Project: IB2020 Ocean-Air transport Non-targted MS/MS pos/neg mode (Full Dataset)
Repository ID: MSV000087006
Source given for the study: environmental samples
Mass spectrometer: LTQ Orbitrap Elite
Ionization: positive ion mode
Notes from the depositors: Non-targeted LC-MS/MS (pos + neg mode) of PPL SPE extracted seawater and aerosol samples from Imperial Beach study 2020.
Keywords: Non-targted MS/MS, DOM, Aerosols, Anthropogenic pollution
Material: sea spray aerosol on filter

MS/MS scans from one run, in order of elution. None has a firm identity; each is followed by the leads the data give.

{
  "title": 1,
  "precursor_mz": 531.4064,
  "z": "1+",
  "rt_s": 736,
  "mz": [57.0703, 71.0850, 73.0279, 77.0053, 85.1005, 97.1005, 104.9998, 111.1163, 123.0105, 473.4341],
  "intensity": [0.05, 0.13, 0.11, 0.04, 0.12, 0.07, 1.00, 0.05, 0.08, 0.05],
  "ion": ["C4H9+", "C5H11+", "C3H5O2+", "", "C6H13+", "C7H13+", "C3H5O2S+", "C8H15+", "C3H7O3S+", ""]
}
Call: Likely CCCCCCCCCCCCOC(=O)CCSCCC(=O)OCCCCCCC(O)CCCCC or a close isomer (C30H58O5S, [M+H]+).
Chance of each structure for C30H58O5S [M+H]+: Didodecyl 3,3'-sulphinylbispropionate, CCCCCCCCCCCCOC(=O)CC[S+]([O-])CCC(=O)OCCCCCCCCCCCC: 0.30 | CCCCCCCCCCCCOC(=O)CCSCCC(=O)OCCCCCCC(O)CCCCC: 0.05 | CCCCCCCCCCCCOC(=O)CCSCC(O)C(=O)OCCCCCCCCCCCC: 0.04 | CC(C)CCCCCCCCCOC(=O)CC[S+]([O-])CCC(=O)OCCCCCCCCCC(C)C (in silico): 0.03 | CCCCCCCCCCCCOC(=O)CCSCCC(=O)OCCCCCCCCCCCCO (in silico): 0.03 | not listed: 0.55

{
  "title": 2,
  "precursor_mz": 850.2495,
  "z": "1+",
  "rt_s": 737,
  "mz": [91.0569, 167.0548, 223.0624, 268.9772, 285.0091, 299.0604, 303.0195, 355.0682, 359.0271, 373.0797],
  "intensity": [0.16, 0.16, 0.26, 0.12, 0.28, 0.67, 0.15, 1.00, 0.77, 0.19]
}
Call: Reads as siloxane background ion.

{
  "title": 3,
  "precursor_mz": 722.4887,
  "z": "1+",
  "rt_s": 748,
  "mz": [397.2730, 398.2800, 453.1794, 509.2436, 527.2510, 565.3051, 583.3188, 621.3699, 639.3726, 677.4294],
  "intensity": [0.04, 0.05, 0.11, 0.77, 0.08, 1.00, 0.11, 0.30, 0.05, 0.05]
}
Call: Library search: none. Formula candidates: C44H69NO5P+ 0.13.

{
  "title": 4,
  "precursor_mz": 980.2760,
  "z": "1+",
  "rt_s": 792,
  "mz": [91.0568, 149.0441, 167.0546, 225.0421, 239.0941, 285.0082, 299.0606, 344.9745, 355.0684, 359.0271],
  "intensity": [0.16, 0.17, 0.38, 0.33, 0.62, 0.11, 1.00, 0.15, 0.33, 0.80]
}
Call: Reads as siloxane background ion.

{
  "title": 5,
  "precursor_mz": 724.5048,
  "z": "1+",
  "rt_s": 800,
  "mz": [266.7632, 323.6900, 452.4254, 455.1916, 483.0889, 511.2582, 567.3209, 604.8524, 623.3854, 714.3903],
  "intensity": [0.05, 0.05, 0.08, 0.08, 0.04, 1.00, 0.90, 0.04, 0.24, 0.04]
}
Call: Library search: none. Formula candidates: C44H71NO5P+ 0.10.

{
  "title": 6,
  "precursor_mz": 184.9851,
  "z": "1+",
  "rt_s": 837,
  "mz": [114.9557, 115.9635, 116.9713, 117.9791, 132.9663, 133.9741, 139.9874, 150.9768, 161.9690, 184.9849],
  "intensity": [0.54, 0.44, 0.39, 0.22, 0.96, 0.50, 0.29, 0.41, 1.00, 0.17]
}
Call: Reads as inorganic or metal-containing ion.

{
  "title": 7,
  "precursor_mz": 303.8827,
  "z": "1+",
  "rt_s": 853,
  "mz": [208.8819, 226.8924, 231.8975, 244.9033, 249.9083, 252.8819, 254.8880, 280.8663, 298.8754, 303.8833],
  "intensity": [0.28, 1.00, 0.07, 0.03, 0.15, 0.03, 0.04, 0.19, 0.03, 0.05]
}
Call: Reads as inorganic or metal-containing ion.

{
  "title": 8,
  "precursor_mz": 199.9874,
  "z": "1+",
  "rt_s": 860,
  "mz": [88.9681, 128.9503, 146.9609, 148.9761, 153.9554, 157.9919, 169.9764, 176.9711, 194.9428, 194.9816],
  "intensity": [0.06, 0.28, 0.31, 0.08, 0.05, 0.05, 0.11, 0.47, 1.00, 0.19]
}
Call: Reads as inorganic or metal-containing ion.

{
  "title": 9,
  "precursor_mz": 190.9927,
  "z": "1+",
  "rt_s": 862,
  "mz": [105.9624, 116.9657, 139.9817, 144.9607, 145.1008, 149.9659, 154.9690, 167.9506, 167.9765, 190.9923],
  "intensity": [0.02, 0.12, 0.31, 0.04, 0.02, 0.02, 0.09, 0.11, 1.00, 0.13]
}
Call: Reads as inorganic or metal-containing ion.

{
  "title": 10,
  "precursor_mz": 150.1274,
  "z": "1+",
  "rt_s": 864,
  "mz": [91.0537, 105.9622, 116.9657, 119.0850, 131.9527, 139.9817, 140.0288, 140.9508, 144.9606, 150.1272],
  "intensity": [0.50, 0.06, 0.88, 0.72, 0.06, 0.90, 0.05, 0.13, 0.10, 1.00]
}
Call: Ion formula C10H16N+; adduct and structure open.

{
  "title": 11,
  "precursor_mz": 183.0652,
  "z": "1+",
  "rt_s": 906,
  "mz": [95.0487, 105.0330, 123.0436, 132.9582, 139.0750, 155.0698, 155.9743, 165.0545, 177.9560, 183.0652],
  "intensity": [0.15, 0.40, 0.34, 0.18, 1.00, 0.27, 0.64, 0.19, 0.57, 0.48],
  "ion": ["C6H7O+ loss of C3H4O3", "C7H5O+ loss of C2H6O3", "C7H7O2+ loss of C2H4O2", "", "C8H11O2+ loss of CO2", "C8H11O3+ loss of CO", "", "C9H9O3+ loss of H2O", "", "precursor"]
}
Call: C9H11O4+; most likely C9H10O4 as [M+H]+. No structure assigned.

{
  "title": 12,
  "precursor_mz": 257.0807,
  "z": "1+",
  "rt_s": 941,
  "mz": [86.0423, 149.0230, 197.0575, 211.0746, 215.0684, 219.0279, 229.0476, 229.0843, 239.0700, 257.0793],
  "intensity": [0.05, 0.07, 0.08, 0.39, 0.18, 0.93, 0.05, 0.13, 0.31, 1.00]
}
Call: Tentative composition C15H13O4+.

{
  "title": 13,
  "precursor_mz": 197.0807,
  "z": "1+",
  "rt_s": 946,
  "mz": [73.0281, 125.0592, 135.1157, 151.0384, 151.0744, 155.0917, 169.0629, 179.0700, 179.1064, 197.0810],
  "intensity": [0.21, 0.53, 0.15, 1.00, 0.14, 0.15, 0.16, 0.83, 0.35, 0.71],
  "ion": ["C3H5O2+ loss of C7H8O2", "C7H9O2+ loss of C3H4O2", "", "C8H7O3+ loss of C2H6O", "C9H11O2+ loss of CH2O2", "", "", "C10H11O3+ loss of H2O", "", "precursor"]
}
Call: Tentative composition C10H13O4+. This scan alone may not settle the call.
Chance of each structure for C10H12O4 [M+H]+: Cantharidin, CC12C(=O)OC(=O)C1(C)C1CCC2O1: 0.29 | 4Hydroxy3MEthoxyPhenylPropionic acid, COc1cc(CCC(=O)O)ccc1O: 0.05 | CC1=C2C(O)OC(=O)C2(C)CCC1=O: 0.03 | COc1ccc(CCC(=O)O)cc1O: 0.03 | not listed: 0.60
